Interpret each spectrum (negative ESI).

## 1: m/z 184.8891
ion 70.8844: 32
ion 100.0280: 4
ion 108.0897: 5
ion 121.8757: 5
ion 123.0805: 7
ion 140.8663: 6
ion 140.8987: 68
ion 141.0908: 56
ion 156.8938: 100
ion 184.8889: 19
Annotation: Mass differences fit CO to 156.8938, CO2 to 140.8987. The spectrum may be mixed. Observed at 541 s. Collision energy 21.5.

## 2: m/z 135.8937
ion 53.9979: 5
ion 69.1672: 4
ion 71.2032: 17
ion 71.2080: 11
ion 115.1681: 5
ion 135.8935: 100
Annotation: Likely inorganic or metal-containing ion. This scan alone may not settle the call. Observed at 541 s. Collision energy 21.5.

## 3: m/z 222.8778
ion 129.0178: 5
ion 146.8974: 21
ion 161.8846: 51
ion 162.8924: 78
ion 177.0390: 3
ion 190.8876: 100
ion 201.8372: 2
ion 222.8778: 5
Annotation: Likely inorganic or metal-containing ion. Observed at 542 s. Collision energy 21.5.

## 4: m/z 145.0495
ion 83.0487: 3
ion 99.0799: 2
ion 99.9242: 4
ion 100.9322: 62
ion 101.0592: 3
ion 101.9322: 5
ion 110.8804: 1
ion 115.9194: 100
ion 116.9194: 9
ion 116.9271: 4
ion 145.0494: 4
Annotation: Likely inorganic or metal-containing ion. The spectrum may be mixed. Observed at 542 s. Collision energy 21.5.

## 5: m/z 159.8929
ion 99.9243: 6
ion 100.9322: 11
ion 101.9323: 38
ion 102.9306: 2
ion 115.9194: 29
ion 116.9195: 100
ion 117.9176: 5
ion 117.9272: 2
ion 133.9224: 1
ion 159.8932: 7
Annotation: Likely inorganic or metal-containing ion. The spectrum may be mixed. Observed at 544 s. Collision energy 21.5.

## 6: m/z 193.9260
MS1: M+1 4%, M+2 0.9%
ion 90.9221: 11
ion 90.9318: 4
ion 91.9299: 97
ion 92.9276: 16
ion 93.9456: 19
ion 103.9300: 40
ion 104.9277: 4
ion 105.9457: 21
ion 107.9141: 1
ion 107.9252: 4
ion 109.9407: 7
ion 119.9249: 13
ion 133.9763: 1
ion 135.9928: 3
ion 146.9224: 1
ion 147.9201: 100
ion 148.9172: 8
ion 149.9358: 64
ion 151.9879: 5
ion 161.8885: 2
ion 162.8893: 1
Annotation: Likely inorganic or metal-containing ion. Observed at 545 s. Collision energy 21.5.

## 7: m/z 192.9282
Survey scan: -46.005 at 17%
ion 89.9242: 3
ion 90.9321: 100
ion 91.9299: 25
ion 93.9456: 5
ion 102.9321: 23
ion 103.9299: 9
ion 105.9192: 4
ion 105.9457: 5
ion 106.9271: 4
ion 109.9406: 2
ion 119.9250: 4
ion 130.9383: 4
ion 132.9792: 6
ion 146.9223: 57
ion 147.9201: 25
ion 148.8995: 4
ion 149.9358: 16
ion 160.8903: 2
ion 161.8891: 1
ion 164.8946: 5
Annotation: Likely inorganic or metal-containing ion. Observed at 545 s. Collision energy 21.5.

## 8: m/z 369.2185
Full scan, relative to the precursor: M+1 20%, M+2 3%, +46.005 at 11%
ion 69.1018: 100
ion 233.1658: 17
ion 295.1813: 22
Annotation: Tentative composition C22H29N2O3-. This scan alone may not settle the call. Much of the strong signal is not assigned to this ion. Observed at 545 s. Collision energy 21.5.

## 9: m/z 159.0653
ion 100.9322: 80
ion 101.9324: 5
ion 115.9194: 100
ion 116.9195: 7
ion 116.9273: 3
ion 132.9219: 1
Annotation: Likely inorganic or metal-containing ion. The spectrum may be mixed. Observed at 546 s. Collision energy 21.5.

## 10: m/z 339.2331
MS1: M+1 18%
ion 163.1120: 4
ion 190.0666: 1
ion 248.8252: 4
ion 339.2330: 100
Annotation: Tentative composition C23H31O2-. Observed at 546 s. Collision energy 21.5.

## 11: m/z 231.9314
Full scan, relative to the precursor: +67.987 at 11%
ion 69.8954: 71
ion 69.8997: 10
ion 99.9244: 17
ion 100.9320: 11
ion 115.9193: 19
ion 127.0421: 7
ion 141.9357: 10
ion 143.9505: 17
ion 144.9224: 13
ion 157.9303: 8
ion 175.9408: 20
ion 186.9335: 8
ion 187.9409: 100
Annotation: Likely inorganic or metal-containing ion. Observed at 547 s. Collision energy 21.5.

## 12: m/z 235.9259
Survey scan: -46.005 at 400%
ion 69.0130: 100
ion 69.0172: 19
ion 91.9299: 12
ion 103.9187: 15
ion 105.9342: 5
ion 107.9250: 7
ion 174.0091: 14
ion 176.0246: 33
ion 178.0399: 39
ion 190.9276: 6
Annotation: Likely inorganic or metal-containing ion. This scan alone may not settle the call. Observed at 548 s. Collision energy 21.5.

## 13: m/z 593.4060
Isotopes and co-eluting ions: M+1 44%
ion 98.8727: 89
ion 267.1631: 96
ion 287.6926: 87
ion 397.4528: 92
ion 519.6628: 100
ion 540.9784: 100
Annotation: Composition C34H57O8-; not identified further. This scan alone may not settle the call. Much of the strong signal is not assigned to this ion. Observed at 548 s. Collision energy 21.5.

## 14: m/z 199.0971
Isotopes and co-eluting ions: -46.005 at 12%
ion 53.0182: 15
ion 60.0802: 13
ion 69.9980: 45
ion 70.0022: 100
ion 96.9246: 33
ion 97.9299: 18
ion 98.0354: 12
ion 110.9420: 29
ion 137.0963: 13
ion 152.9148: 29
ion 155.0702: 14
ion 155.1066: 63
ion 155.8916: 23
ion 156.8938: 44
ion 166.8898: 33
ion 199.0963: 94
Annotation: Tentative composition C10H15O4-. May be an in-source fragment. Observed at 549 s. Collision energy 21.5.

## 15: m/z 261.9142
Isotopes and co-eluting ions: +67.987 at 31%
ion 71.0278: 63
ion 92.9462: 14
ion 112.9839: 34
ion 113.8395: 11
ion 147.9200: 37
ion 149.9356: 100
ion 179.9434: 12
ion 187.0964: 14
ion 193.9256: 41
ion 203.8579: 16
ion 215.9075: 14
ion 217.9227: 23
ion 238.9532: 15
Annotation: Likely inorganic or metal-containing ion. Observed at 549 s. Collision energy 21.5.

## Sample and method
Sample origin: Solanum lycopersicum
Acquired on: Thermo Q Exactive Plus Orbitrap
Study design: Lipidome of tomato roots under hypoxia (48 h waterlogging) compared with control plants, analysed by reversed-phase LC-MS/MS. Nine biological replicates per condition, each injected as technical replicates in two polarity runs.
Strain: Moneymaker
Extract: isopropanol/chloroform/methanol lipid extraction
Method: C30 reversed phase, negative mode
Material: roots
Treatment: hypoxia (48 h waterlogging)
Project: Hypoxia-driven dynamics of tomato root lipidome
